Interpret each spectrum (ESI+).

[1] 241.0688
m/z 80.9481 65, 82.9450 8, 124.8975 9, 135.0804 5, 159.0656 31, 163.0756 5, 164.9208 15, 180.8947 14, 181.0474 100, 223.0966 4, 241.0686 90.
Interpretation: Small ions: 159.0656 C7H11O4+. Retention 36 s.

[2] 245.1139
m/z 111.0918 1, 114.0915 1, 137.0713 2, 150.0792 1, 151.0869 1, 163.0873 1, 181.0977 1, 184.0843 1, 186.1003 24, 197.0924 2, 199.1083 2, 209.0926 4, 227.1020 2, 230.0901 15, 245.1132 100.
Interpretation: Small ions: 151.0869 C8H11N2O+, 137.0713 C7H9N2O+. Retention 39 s.

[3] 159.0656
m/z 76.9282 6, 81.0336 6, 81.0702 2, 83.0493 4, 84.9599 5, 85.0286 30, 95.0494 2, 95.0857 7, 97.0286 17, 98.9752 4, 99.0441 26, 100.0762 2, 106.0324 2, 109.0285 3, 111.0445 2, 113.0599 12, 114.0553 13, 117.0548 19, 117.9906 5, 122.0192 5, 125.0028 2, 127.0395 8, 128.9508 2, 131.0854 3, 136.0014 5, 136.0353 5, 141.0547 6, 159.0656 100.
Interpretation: Small ions: 141.0547 C7H9O3+, 127.0395 C6H7O3+, 117.0548 C5H9O3+, 114.0553 C5H8NO2+, 113.0599 C6H9O2+, 111.0445 C6H7O2+, 99.0441 C5H7O2+, 97.0286 C5H5O2+, 95.0494 C6H7O+, 85.0286 C4H5O2+, 83.0493 C5H7O+, 81.0702 C6H9+, 81.0336 C5H5O+. Retention 43 s.

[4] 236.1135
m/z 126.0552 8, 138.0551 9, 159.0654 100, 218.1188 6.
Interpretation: Small ions: 159.0654 C7H11O4+. Retention 44 s.

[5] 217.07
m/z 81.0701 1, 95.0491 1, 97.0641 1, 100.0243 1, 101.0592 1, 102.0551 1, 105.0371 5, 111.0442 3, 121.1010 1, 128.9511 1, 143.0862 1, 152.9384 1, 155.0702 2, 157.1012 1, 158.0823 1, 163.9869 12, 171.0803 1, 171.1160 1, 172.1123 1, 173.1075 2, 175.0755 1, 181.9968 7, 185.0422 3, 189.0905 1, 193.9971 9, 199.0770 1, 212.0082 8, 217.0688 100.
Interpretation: Small ions: 157.1012 C12H13+, 155.0702 C8H11O3+, 143.0862 C11H11+, 111.0442 C6H7O2+, 95.0491 C6H7O+, 81.0701 C6H9+. Retention 45 s.

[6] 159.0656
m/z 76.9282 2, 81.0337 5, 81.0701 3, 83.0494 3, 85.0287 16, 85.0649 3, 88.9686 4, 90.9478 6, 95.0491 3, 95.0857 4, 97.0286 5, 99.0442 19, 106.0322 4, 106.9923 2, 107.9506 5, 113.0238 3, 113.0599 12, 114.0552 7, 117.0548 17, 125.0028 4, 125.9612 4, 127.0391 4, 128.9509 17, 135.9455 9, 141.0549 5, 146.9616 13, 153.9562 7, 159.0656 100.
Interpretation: Small ions: 141.0549 C7H9O3+, 127.0391 C6H7O3+, 117.0548 C5H9O3+, 114.0552 C5H8NO2+, 113.0599 C6H9O2+, 113.0238 C5H5O3+, 99.0442 C5H7O2+, 97.0286 C5H5O2+, 95.0491 C6H7O+, 85.0649 C5H9O+, 85.0287 C4H5O2+, 83.0494 C5H7O+, 81.0701 C6H9+, 81.0337 C5H5O+. Retention 49 s.

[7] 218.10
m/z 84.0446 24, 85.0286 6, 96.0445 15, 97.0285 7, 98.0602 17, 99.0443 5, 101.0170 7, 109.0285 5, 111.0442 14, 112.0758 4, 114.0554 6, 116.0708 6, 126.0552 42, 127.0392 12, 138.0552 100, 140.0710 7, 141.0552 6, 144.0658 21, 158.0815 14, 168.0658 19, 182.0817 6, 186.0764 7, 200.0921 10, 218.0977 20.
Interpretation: Small ions: 144.0658 C6H10NO3+. Retention 52 s.

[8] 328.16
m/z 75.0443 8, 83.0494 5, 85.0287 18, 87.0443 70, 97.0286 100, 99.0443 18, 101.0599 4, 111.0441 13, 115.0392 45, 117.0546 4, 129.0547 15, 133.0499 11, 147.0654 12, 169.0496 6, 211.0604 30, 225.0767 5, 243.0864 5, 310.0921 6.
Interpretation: Small ions: 147.0654 C6H11O4+, 133.0499 C5H9O4+, 115.0392 C5H7O3+, 111.0441 C6H7O2+, 99.0443 C5H7O2+, 97.0286 C5H5O2+, 87.0443 C4H7O2+, 85.0287 C4H5O2+, 75.0443 C3H7O2+. Retention 60 s.

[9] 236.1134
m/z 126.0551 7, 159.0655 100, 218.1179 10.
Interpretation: Small ions: 159.0655 C7H11O4+. Retention 61 s.

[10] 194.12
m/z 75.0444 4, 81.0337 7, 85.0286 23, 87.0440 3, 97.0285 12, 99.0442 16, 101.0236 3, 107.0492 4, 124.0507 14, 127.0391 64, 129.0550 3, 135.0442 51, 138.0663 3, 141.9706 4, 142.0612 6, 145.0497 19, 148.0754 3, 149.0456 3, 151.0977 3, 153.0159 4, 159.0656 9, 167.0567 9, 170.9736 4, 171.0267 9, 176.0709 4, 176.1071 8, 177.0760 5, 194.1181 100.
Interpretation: Small ions: 75.0444 C3H7O2+. Retention 61 s.

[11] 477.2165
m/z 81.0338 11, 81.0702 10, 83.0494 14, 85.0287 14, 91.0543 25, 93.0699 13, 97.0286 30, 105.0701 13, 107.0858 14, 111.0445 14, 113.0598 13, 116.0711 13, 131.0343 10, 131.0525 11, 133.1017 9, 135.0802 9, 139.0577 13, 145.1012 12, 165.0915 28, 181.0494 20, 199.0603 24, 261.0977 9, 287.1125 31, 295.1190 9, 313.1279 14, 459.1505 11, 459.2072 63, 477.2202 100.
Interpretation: Small ions: 165.0915 C10H13O2+, 145.1012 C11H13+, 135.0802 C9H11O+, 133.1017 C10H13+, 131.0343 C5H7O4+, 116.0711 C5H10NO2+, 113.0598 C6H9O2+, 111.0445 C6H7O2+, 107.0858 C8H11+, 105.0701 C8H9+, 97.0286 C5H5O2+, 93.0699 C7H9+, 91.0543 C7H7+, 85.0287 C4H5O2+, 83.0494 C5H7O+, 81.0702 C6H9+, 81.0338 C5H5O+. Often a marker: 91.0543 (benzyl or tropylium); isomers are possible. Retention 62 s.

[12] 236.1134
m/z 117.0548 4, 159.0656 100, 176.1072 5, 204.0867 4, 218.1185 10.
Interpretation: Small ions: 159.0656 C7H11O4+. Retention 66 s.

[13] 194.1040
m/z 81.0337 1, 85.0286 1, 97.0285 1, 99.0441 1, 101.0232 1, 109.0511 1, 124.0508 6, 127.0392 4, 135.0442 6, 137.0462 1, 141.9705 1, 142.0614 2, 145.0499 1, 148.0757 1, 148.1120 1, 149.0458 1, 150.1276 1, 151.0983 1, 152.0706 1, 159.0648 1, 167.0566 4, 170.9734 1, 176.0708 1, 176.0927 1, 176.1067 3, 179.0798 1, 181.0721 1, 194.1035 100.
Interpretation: Small ions: 152.0706 C8H10NO2+, 151.0983 C7H11N4+, 149.0458 C6H5N4O+, 148.1120 C10H14N+, 148.0757 C9H10NO+, 137.0462 C5H5N4O+, 124.0508 C5H6N3O+, 109.0511 C4H5N4+. Retention 68 s.

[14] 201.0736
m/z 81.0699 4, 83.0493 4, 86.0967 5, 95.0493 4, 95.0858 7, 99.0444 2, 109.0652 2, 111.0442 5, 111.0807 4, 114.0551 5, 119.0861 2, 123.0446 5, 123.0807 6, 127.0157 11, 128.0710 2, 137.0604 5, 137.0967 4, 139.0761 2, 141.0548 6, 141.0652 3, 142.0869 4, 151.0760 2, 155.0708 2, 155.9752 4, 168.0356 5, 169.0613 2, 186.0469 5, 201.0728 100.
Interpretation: Small ions: 169.0613 C7H9N2O3+, 128.0710 C6H10NO2+. Retention 69 s.

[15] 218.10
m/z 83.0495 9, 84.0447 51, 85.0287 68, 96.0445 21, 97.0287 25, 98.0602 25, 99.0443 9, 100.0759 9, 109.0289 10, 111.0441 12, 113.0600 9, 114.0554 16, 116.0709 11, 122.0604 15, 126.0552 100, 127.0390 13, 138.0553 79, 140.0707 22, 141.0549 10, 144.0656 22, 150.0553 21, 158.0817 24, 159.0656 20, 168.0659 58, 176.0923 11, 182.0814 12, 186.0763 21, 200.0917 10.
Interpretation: Small ions: 144.0656 C6H10NO3+. Retention 69 s.

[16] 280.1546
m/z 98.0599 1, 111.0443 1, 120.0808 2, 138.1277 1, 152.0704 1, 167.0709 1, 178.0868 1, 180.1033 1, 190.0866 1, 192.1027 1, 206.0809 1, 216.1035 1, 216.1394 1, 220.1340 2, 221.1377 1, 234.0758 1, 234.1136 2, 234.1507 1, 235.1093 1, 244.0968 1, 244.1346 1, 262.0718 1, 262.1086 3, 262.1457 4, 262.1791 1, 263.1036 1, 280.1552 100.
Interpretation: Small ions: 167.0709 C9H11O3+, 152.0704 C8H10NO2+, 138.1277 C9H16N+, 120.0808 C8H10N+, 111.0443 C6H7O2+, 98.0599 C5H8NO+. Often a marker: 120.0808 (phenylalanine immonium); isomers are possible. Retention 70 s.

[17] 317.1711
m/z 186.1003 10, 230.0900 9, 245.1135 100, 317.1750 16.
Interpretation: No annotation. Retention 72 s.

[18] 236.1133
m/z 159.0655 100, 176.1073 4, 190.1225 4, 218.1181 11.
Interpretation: Small ions: 159.0655 C7H11O4+. Retention 73 s.

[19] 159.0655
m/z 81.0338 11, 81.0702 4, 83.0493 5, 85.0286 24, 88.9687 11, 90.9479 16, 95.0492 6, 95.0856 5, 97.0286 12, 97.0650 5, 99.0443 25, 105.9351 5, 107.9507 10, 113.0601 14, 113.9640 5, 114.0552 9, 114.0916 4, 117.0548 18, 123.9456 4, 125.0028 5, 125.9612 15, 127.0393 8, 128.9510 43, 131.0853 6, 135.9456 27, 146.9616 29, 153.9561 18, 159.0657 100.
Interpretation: Small ions: 127.0393 C6H7O3+, 117.0548 C5H9O3+, 114.0552 C5H8NO2+, 113.0601 C6H9O2+, 99.0443 C5H7O2+, 97.0650 C6H9O+, 97.0286 C5H5O2+, 95.0492 C6H7O+, 85.0286 C4H5O2+, 83.0493 C5H7O+, 81.0702 C6H9+, 81.0338 C5H5O+. Retention 73 s.

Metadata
Source given for the study: environmental samples
Acquired on: Q Exactive
Study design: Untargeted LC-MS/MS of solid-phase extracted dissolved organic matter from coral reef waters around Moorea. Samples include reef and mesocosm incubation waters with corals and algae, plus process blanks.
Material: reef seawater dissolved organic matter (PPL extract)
Extract: solid-phase extraction (PPL)
Setting: coral reef, Moorea
Project: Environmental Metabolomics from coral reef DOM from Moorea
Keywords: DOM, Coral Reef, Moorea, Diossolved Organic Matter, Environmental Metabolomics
